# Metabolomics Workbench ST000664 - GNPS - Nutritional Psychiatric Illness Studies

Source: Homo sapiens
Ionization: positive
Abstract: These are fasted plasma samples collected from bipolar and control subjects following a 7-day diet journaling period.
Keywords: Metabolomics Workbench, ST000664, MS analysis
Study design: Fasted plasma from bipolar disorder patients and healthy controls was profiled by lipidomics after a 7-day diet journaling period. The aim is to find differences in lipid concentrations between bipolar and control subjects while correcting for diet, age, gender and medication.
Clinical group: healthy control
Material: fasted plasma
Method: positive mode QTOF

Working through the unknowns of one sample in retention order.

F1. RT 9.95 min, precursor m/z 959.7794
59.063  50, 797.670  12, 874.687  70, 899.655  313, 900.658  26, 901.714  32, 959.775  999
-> Best ion formula, uncertain: C61H103N2O6+. This ion alone may not settle the call.

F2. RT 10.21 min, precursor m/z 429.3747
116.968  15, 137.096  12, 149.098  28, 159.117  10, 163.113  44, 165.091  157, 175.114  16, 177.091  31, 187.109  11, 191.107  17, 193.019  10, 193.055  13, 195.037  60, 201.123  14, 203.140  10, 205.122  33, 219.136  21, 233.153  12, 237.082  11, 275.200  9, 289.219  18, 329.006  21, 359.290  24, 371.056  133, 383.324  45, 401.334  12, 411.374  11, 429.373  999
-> Likely formula C29H48O2 ([M+H]+, ion C29H49O2+).

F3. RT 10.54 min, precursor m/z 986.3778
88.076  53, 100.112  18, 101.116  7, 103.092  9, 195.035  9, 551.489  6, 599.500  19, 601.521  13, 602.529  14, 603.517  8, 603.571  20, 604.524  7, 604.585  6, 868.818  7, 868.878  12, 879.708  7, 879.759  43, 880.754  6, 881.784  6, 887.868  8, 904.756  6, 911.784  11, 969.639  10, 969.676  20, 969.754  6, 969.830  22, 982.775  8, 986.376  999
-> Low-mass fragments fit 100.112 C6H14N+, 88.076 C4H10NO+.

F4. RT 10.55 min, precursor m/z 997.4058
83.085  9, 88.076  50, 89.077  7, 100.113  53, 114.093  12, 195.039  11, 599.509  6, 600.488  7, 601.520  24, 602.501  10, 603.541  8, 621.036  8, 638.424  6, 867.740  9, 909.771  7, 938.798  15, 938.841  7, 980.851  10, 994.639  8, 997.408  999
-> Low-mass fragments fit 114.093 C6H12NO+, 100.113 C6H14N+, 88.076 C4H10NO+, 83.085 C6H11+.

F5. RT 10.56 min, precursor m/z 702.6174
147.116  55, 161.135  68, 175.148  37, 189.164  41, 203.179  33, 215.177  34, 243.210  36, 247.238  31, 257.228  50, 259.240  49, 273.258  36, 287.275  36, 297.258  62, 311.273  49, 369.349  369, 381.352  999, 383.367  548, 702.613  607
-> [M+NH4]+ of C48H76O2; a weak lead is SE 28:1/20:5, CCC=CCC=CCC=CCC=CCC=CCCCC(=O)OC1CCC2(C)C(=CCC3C2CCC2(C)C(C(C)CCC(C)C(C)C)CCC32)C1 or something close to it. Likely class: Steroids and steroid derivatives. Estimated probability 0.54.
Peak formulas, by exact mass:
- m/z 702.613 C48H80NO2+ (precursor)
- m/z 383.367 C28H47+
- m/z 381.352 C28H45+
- m/z 369.349 C27H45+
- m/z 311.273 C23H35+
- m/z 297.258 C22H33+
- m/z 259.240 C19H31+
- m/z 257.228 C19H29+
- m/z 189.164 C14H21+
Candidates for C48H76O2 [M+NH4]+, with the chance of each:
- SE 28:1/20:5, CCC=CCC=CCC=CCC=CCC=CCCCC(=O)OC1CCC2(C)C(=CCC3C2CCC2(C)C(C(C)CCC(C)C(C)C)CCC32)C1, p=0.54
- other, p=0.46

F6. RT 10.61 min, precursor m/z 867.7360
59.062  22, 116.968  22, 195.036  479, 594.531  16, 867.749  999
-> Ion formula C54H100NaO6+; adduct and structure open. This ion alone may not settle the call.

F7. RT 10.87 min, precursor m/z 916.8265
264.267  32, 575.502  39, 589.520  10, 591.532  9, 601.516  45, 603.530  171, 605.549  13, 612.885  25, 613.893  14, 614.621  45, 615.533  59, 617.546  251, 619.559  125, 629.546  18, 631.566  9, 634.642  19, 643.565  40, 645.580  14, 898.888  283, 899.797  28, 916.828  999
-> Ion formula C58H110NO6+; adduct and structure open.

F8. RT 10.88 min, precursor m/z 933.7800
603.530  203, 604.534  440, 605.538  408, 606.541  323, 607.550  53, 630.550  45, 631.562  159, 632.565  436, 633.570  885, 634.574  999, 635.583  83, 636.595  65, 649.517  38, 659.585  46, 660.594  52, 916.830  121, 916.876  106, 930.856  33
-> Ion formula C59H106NaO6+; adduct and structure open. This ion alone may not settle the call.

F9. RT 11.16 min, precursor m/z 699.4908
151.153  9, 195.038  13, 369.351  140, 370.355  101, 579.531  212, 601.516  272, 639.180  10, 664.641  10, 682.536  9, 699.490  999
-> Likely the lipid PA 34:0 (C37H73O8P, [M+Na]+). Estimated probability 0.81.
Peak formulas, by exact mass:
- m/z 699.490 C37H73NaO8P+ (precursor)
- m/z 601.516 C37H70NaO4+ (H3PO4 lost)
- m/z 579.531 C35H72NaO4+

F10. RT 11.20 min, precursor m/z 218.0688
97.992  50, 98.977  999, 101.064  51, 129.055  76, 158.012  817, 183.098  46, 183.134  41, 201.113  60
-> Probably not a sample metabolite as such: calcium adduct ion, CaC5H17NO4Na+. Estimated probability 0.55.

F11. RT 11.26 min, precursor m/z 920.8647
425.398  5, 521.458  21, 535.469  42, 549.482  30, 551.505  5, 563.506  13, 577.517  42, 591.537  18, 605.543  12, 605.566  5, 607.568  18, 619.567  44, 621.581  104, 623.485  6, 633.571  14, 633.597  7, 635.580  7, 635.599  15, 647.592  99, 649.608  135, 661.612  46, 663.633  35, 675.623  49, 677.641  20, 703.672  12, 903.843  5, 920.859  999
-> Ion formula C58H114NO6+; adduct and structure open. Likely class: Glycerolipids. Estimated probability 1.00.
Peak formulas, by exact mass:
- m/z 920.859 C58H114NO6+ (precursor)
- m/z 677.641 C44H85O4+
- m/z 663.633 C43H83O4+
- m/z 661.612 C43H81O4+
- m/z 635.599 C41H79O4+
- m/z 621.581 C40H77O4+
- m/z 619.567 C40H75O4+
- m/z 607.568 C39H75O4+
- m/z 591.537 C38H71O4+
- m/z 577.517 C37H69O4+
- m/z 563.506 C36H67O4+
- m/z 521.458 C33H61O4+

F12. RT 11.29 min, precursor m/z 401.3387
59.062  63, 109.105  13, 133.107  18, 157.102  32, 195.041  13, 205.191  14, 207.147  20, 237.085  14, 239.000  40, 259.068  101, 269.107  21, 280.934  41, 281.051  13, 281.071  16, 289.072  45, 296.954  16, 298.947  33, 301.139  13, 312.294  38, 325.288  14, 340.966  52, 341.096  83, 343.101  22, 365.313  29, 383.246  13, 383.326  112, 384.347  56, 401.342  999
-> Low-mass fragments fit 157.102 C12H13+.

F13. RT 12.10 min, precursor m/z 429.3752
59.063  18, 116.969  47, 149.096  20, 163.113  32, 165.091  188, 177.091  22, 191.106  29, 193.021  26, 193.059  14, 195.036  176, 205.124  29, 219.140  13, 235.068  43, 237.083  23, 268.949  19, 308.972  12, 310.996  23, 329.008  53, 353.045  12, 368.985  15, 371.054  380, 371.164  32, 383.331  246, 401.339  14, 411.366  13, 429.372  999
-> Ion formula C29H49O2+; adduct and structure open. A better scan would help confirm this.

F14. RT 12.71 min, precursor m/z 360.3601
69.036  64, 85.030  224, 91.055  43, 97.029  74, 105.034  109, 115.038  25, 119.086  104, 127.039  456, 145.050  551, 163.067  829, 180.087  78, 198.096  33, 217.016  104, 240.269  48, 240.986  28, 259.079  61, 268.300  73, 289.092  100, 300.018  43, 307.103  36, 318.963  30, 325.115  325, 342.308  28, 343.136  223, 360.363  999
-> Low-mass fragments fit 119.086 C9H11+, 97.029 C5H5O2+, 91.055 C7H7+, 85.030 C4H5O2+.

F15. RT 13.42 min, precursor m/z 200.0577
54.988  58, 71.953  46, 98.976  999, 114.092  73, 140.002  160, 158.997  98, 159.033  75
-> Probably not a sample metabolite as such: calcium adduct ion, CaC7H14NO3+. Estimated probability 0.58.

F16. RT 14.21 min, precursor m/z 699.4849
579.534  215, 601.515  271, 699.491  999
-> Candidate ion formulas, none certain: C39H73O6P2+ (score 0.10, explains 94%).

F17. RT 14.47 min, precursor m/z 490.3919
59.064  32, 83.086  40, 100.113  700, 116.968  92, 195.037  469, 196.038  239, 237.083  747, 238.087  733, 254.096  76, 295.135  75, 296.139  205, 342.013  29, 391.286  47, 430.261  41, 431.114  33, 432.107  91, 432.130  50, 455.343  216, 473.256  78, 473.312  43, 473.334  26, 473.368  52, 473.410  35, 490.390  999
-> Candidate ion formulas, none certain: C27H56NO4S+ (score 0.56, explains 66%). Assuming C27H56NO4S+: assigned ions: 473.368 C27H53O4S+, 391.286 C21H43O4S+, 100.113 C6H14N+, 83.086 C6H11+.

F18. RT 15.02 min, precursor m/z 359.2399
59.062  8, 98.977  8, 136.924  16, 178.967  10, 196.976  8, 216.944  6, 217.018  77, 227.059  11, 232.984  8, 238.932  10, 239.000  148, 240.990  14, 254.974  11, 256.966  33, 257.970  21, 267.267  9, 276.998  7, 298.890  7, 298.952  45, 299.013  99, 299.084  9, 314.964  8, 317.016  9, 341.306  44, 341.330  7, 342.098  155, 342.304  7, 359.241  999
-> Best ion formula, uncertain: C17H36NaO6+. This ion alone may not settle the call.

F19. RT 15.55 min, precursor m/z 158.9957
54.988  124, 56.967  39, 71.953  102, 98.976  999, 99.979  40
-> Reads as inorganic or metal-containing ion. Estimated probability 0.80.
